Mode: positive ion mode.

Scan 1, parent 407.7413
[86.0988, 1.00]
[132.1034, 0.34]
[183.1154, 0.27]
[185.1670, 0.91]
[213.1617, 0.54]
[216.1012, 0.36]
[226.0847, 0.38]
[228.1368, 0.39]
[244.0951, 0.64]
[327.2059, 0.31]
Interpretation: Fragments with one fitting formula: 132.1034 C6H14NO2+. No confident formula. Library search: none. Retention 242 s.

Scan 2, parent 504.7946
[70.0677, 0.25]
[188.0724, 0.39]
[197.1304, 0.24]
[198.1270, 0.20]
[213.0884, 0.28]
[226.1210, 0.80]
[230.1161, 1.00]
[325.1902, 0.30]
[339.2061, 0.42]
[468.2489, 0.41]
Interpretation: No confident formula. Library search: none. Retention 245 s.

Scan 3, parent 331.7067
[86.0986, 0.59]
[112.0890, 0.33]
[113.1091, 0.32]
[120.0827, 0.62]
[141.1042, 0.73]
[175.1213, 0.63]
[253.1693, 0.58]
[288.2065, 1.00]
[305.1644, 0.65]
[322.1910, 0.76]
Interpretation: No confident formula. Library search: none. Retention 237 s.

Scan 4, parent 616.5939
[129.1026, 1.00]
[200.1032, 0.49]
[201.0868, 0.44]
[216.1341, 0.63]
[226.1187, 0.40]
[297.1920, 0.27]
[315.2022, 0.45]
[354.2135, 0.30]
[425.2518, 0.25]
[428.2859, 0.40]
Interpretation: No confident formula. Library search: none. Retention 228 s.

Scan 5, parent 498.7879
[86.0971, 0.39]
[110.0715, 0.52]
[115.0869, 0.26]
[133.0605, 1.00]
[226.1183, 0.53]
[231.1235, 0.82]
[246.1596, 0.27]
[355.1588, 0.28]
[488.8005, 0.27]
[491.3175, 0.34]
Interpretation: Fragments with one fitting formula: 115.0869 C5H11N2O+, 86.0971 C5H12N+. No confident formula. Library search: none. Retention 226 s.

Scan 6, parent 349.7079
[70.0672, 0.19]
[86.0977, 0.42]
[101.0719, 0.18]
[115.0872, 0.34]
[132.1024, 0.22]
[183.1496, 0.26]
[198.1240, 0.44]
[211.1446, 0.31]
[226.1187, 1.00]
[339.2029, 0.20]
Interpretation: Fragments with one fitting formula: 115.0872 C5H11N2O+, 101.0719 C4H9N2O+, 86.0977 C5H12N+. No confident formula. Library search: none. Retention 229 s.

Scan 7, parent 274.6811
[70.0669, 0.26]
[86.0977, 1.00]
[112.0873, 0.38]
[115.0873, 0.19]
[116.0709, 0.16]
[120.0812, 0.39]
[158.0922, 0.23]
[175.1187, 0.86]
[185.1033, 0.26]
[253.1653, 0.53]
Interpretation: No confident formula. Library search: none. Retention 225 s.

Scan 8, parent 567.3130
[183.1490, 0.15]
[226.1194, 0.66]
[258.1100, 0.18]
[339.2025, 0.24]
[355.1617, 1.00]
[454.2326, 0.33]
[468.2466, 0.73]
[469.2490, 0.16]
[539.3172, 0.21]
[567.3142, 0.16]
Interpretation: No confident formula. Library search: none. Retention 229 s.

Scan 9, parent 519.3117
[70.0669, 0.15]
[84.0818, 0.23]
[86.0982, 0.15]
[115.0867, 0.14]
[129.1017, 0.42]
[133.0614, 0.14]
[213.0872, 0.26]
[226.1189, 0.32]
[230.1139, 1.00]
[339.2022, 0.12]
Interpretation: Fragments with one fitting formula: 115.0867 C5H11N2O+, 84.0818 C5H10N+. No confident formula. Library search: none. Retention 224 s.

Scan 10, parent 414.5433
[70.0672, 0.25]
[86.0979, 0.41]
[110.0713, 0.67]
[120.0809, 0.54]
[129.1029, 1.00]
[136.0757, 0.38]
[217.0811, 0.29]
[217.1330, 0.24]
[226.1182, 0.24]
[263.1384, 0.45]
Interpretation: Fragments with one fitting formula: 120.0809 C8H10N+, 110.0713 C5H8N3+. No confident formula. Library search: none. Retention 228 s.

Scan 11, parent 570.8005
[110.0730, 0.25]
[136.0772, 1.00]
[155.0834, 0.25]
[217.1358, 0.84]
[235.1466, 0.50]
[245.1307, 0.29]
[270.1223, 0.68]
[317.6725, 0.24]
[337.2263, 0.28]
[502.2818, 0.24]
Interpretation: Fragments with one fitting formula: 136.0772 C8H10NO+. No confident formula. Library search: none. Retention 236 s.

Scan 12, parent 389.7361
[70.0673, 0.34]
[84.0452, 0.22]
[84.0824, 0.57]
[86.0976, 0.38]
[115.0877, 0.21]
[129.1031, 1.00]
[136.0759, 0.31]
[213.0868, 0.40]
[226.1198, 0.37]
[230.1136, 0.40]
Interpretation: Fragments with one fitting formula: 115.0877 C5H11N2O+, 86.0976 C5H12N+, 84.0452 C4H6NO+. No confident formula. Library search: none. Retention 225 s.

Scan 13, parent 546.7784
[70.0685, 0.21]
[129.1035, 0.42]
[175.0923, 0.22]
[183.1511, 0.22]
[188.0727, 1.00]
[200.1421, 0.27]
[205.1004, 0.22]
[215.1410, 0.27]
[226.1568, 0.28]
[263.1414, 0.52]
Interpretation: No confident formula. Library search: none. Retention 245 s.

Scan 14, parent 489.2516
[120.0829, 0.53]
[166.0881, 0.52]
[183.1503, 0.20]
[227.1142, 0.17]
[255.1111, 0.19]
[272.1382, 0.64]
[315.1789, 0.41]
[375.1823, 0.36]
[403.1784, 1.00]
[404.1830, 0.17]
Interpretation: Fragments with one fitting formula: 166.0881 C9H12NO2+. No confident formula. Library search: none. Retention 232 s.

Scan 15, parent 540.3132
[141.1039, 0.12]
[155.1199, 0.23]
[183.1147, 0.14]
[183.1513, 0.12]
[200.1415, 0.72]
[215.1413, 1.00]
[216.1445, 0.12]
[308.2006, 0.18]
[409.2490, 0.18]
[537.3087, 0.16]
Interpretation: Fragments with one fitting formula: 141.1039 C7H13N2O+. No confident formula. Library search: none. Retention 242 s.

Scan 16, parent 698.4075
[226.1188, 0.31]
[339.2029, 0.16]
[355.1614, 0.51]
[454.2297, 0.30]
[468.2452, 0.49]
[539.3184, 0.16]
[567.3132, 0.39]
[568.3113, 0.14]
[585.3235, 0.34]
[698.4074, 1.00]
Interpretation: C32H56N7O10+; most likely C32H55N7O10 as [M+H]+. No structure assigned. Class: Carboxylic acids and derivatives. This scan alone may not settle the call. Retention 229 s.
Annotated peaks: 226.1188: C10H16N3O3+; 567.3132: C26H43N6O8+; 585.3235: C26H45N6O9+; 698.4074: C32H56N7O10+ (precursor)

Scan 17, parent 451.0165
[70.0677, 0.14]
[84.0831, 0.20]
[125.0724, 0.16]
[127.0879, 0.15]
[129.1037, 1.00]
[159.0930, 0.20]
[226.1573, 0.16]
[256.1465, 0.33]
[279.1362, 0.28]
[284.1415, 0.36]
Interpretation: Fragments with one fitting formula: 127.0879 C6H11N2O+, 125.0724 C6H9N2O+. No confident formula. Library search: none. Retention 232 s.

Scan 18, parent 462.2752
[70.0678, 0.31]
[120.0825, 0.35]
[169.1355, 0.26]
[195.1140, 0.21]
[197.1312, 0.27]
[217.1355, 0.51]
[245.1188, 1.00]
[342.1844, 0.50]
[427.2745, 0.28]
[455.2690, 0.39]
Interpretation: No confident formula. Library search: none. Retention 247 s.

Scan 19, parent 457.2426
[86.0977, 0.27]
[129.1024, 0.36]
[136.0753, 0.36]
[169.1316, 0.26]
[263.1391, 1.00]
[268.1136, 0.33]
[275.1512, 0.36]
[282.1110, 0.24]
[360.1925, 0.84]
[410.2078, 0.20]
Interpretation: Fragments with one fitting formula: 86.0977 C5H12N+. No confident formula. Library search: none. Retention 225 s.

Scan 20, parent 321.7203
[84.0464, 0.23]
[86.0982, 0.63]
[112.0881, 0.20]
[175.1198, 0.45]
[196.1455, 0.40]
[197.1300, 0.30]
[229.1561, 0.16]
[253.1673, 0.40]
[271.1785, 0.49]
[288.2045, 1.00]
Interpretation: No confident formula. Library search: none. Retention 231 s.

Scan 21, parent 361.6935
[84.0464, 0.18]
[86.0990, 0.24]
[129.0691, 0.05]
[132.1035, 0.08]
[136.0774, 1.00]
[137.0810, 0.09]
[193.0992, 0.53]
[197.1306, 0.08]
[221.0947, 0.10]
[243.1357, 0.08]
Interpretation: Fragments with one fitting formula: 136.0774 C8H10NO+, 132.1035 C6H14NO2+. No confident formula. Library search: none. Retention 235 s.

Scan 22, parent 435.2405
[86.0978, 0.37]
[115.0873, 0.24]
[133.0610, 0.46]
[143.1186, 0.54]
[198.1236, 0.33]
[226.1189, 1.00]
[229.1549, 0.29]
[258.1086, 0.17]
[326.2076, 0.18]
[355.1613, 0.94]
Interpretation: Fragments with one fitting formula: 115.0873 C5H11N2O+, 86.0978 C5H12N+. No confident formula. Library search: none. Retention 224 s.

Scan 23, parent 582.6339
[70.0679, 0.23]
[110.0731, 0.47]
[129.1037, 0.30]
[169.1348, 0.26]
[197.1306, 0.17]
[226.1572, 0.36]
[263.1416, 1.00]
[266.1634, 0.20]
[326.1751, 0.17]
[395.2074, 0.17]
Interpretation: Fragments with one fitting formula: 169.1348 C9H17N2O+. No confident formula. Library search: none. Retention 246 s.

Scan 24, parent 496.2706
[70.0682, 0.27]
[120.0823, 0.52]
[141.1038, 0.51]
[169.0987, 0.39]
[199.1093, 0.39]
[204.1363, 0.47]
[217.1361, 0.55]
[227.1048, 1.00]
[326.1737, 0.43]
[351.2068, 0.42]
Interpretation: Fragments with one fitting formula: 141.1038 C7H13N2O+, 120.0823 C8H10N+. No confident formula. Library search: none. Retention 243 s.

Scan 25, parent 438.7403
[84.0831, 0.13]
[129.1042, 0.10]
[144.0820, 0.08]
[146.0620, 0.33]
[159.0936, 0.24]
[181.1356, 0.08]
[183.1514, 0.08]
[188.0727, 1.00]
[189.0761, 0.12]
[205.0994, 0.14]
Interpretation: Fragments with one fitting formula: 144.0820 C10H10N+. No confident formula. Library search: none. Retention 243 s.

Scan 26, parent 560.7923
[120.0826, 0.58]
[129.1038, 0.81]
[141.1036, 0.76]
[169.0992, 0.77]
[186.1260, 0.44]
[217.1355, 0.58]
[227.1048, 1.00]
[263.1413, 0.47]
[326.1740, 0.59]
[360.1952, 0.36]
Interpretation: Fragments with one fitting formula: 141.1036 C7H13N2O+. No confident formula. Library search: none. Retention 244 s.

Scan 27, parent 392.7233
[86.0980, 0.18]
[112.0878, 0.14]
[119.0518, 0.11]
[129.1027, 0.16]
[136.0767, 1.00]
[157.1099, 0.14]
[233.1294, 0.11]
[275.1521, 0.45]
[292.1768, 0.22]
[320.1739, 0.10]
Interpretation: Fragments with one fitting formula: 136.0767 C8H10NO+. No confident formula. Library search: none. Retention 231 s.

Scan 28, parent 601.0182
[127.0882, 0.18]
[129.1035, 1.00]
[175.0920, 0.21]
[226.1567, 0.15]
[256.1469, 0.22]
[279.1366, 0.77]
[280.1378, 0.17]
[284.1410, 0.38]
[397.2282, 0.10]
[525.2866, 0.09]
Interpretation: Fragments with one fitting formula: 127.0882 C6H11N2O+. No confident formula. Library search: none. Retention 233 s.

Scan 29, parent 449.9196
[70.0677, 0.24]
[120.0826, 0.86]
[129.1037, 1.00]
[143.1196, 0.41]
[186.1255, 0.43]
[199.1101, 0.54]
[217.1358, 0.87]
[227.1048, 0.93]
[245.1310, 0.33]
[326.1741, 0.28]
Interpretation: No confident formula. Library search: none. Retention 235 s.

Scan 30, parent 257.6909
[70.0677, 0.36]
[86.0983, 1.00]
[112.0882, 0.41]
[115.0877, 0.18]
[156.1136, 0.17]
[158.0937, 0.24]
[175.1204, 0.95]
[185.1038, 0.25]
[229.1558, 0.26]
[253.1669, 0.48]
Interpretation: No confident formula. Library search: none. Retention 222 s.

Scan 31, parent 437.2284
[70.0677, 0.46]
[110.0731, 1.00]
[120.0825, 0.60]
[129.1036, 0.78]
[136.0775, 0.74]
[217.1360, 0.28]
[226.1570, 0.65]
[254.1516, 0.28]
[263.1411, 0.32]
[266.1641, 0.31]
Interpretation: No confident formula. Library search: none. Retention 246 s.

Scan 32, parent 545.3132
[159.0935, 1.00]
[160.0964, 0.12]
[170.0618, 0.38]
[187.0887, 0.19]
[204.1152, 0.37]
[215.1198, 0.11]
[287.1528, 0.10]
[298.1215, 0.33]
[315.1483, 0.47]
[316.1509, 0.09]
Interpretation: C27H41N6O6+; most likely C27H40N6O6 as [M+H]+. No structure assigned. Retention 248 s.
Annotated peaks: 170.0618: C11H8NO+; 187.0887: C11H11N2O+; 215.1198: C13H15N2O+
Possible structures for C27H40N6O6 [M+H]+ (probability): CC(C)CC(NC(=O)C(NC(=O)C(CCC(N)=O)NC(=O)C(N)Cc1c[nH]c2ccccc12)C(C)C)C(=O)O (in silico), p=0.12; CCC(C)C(NC(=O)C(NC(=O)C(CCC(N)=O)NC(=O)C(N)Cc1c[nH]c2ccccc12)C(C)C)C(=O)O (in silico), p=0.07; other, p=0.81

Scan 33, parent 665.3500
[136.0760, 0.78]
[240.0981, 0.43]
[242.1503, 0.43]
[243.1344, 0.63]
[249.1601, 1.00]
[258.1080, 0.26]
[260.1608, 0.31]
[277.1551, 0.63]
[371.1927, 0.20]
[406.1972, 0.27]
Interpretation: C31H49N6O10+; most likely C31H48N6O10 as [M+H]+. No structure assigned. Retention 224 s.
Annotated peaks: 136.0760: C8H10NO+; 240.0981: C10H14N3O4+; 242.1503: C11H20N3O3+; 243.1344: C11H19N2O4+; 249.1601: C14H21N2O2+; 260.1608: C11H22N3O4+; 277.1551: C15H21N2O3+

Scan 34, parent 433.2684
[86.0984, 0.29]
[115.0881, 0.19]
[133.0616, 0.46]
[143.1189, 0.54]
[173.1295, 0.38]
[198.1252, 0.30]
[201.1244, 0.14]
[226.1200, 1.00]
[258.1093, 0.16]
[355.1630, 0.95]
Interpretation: Tentative composition C19H37N4O7+. This scan alone may not settle the call. Retention 223 s.
Annotated peaks: 115.0881: C5H11N2O+; 133.0616: C4H9N2O3+; 143.1189: C7H15N2O+; 173.1295: C8H17N2O2+; 198.1252: C9H16N3O2+; 201.1244: C9H17N2O3+; 226.1200: C10H16N3O3+; 258.1093: C10H16N3O5+

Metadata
Source given for the study: food metagenome
Acquired on: maXis
Method: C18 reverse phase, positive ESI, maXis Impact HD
Extract: ethanol-water
Material: food
Title: GFOP - Food - Plate1-26;28
